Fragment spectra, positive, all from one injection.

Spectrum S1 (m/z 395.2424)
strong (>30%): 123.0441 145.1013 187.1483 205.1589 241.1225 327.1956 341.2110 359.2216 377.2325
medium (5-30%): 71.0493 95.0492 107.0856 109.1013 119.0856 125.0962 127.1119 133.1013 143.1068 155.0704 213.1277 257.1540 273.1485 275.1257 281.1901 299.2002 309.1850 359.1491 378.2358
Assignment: Assigned ions: 377.2325 C22H33O5+, 123.0441 C7H7O2+. Ion C22H35O6+, likely [M+H]+ of C22H34O6; structure open. RT = 214 s

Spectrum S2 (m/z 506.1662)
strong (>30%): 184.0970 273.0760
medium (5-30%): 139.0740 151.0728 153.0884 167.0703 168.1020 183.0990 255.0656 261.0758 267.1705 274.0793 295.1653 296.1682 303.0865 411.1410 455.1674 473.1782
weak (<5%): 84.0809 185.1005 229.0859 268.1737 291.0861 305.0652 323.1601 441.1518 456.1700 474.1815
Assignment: By mass alone: 168.1020 C9H14NO2+, 167.0703 C9H11O3+. RT = 214 s

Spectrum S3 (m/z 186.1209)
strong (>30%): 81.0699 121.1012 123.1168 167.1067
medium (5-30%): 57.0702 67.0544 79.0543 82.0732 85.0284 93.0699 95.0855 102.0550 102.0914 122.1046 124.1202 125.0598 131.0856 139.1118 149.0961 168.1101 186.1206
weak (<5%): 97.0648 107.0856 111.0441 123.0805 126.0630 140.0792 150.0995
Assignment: Ion C10H17O3+, likely [M+H]+ of C10H16O3; structure open. The selected precursor is its M+1 isotope peak. RT = 215 s

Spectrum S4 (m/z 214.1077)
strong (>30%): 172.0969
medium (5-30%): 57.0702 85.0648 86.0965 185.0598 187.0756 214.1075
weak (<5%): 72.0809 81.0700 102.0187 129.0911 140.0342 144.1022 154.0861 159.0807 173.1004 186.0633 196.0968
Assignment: Fragments: 172.0969 C8H14NO3+, 86.0965 C5H12N+, 57.0702 C4H9+. Ion C10H16NO4+, likely [M+H]+ of C10H15NO4; structure open. RT = 216 s

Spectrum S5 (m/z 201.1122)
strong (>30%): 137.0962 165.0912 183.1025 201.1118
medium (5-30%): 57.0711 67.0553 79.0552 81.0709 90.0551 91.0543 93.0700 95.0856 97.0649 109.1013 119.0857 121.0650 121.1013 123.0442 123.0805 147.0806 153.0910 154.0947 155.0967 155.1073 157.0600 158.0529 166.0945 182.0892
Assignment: Fragment formulas: 183.1025 C10H15O3+, 165.0912 C10H13O2+, 137.0962 C9H13O+, 79.0552 C6H7+. Ion C10H17O4+, likely [M+H]+ of C10H16O4; structure open. RT = 217 s

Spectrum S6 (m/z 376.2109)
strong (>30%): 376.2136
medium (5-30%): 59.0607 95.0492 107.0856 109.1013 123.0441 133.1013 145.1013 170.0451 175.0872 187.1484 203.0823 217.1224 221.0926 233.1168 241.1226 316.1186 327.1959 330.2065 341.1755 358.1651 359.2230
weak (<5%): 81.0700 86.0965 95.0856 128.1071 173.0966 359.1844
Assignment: Tentative composition C21H30NO5+. This scan alone may not settle the call. RT = 217 s

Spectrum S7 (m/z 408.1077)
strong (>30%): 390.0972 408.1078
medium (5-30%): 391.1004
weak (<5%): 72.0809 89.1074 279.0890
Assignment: Tentative composition C22H18NO7+. RT = 218 s

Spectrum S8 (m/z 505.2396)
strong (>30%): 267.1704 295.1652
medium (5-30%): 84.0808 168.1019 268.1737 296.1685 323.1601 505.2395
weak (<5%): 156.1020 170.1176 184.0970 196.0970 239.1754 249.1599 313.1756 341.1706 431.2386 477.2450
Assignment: Candidate ion formulas, none certain: C23H41N2O6S2+ (100% of fragment height). The first would be C23H40N2O6S2 as [M+H]+. If C23H41N2O6S2+: fragment formulas: 295.1652 C15H23N2O4+, 267.1704 C14H23N2O3+, 168.1019 C9H14NO2+, 84.0808 C5H10N+. RT = 220 s

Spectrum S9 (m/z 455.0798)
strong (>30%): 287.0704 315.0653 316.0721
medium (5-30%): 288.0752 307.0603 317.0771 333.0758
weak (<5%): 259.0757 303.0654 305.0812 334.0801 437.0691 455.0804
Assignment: No annotation. RT = 220 s

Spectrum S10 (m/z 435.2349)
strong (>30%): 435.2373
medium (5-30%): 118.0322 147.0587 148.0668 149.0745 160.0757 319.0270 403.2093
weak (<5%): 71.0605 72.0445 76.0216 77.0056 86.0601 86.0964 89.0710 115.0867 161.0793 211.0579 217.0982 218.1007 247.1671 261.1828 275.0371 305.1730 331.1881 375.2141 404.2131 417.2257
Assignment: The ion is C22H36NaO7+. This scan alone may not settle the call. RT = 222 s

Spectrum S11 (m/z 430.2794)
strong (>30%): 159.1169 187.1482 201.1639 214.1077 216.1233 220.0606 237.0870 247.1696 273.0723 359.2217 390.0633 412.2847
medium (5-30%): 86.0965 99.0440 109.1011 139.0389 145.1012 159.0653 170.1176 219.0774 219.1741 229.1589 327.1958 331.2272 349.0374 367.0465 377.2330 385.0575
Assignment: Assigned ions: 359.2217 C22H31O4+, 201.1639 C15H21+. Tentative composition C22H40NO7+. RT = 222 s

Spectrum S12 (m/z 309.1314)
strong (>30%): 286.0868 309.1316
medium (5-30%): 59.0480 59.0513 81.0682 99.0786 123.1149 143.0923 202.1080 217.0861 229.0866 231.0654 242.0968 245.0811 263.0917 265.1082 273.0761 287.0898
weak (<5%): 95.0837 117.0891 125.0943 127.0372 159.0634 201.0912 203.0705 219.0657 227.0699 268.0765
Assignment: Tentative composition C14H22NaO6+. Another ion of the same compound would help confirm this. RT = 222 s

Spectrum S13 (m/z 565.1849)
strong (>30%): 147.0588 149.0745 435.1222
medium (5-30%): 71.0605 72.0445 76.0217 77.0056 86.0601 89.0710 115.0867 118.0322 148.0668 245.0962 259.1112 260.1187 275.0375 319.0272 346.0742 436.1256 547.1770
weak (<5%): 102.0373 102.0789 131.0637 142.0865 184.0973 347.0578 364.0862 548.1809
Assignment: Candidate ion formulas, none certain: C26H33N2O10S+ (94% of fragment height). By mass alone: 115.0867 C5H11N2O+, 89.0710 C3H9N2O+, 86.0601 C4H8NO+, 72.0445 C3H6NO+, 71.0605 C3H7N2+. RT = 223 s

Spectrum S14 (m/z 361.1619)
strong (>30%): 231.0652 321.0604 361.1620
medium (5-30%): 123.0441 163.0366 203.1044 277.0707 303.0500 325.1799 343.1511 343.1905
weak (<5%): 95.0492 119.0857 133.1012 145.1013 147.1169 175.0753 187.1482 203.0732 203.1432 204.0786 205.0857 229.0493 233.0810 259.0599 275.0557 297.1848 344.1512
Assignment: Tentative composition C18H26NaO6+. This scan alone may not settle the call. RT = 225 s

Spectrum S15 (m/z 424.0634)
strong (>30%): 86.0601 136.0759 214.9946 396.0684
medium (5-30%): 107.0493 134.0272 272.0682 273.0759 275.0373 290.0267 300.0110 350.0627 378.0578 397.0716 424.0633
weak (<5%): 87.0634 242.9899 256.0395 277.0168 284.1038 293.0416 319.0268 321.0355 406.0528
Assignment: Main product ions: 396.0684 C16H18N3O5S2+, 136.0759 C8H10NO+, 107.0493 C7H7O+, 86.0601 C4H8NO+. Ion C17H18N3O6S2+, likely [M+H]+ of C17H17N3O6S2; structure open. RT = 225 s

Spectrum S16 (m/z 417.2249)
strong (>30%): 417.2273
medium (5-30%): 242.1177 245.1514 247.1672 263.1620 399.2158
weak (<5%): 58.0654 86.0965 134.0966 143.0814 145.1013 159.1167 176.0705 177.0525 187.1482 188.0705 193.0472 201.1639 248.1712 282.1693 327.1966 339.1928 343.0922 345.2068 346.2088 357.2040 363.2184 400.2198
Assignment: Candidate ion formulas, none certain: C20H29N6O4+ (84% of fragment height). Losses from the precursor: C2H4O2 to 357.2040. By mass alone: 159.1167 C12H15+, 143.0814 C6H11N2O2+, 134.0966 C9H12N+, 86.0965 C5H12N+, 58.0654 C3H8N+. RT = 226 s

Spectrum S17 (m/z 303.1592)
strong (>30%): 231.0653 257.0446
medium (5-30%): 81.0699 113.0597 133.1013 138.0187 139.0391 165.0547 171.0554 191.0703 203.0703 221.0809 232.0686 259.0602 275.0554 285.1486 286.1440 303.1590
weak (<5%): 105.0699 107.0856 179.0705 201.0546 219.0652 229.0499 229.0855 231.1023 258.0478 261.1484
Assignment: The ion is C18H23O4+. This scan alone may not settle the call. RT = 226 s

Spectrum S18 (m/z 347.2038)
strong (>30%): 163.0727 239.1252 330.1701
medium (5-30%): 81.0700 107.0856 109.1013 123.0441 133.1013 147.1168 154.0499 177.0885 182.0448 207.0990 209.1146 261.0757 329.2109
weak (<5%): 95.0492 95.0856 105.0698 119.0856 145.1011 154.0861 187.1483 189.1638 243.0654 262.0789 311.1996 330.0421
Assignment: Tentatively COCNc1nc(N(COC)COC)nc(N(COC)COC)n1 or a related isomer (C13H26N6O5, [M+H]+). This scan alone may not settle the call. RT = 226 s.
Chance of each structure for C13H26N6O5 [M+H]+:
- COCNc1nc(N(COC)COC)nc(N(COC)COC)n1 0.31
- something else 0.69

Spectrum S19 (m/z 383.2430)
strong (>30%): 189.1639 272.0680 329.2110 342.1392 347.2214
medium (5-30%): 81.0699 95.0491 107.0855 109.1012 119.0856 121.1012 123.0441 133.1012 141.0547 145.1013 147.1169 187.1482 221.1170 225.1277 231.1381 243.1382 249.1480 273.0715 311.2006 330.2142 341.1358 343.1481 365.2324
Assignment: Fragment formulas: 347.2214 C21H31O4+, 329.2110 C21H29O3+, 189.1639 C14H21+, 123.0441 C7H7O2+. Ion C21H35O6+, likely [M+H]+ of C21H34O6; structure open. Likely class: Prenol lipids. RT = 228 s

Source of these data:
Source: Alternaria
Mass spectrometer: Q Exactive
Extract: ethyl acetate
Material: fungal culture extract
Time: 3 weeks
Method: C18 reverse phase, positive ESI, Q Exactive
Data set: Chemical and Genetic Fungal Diversity
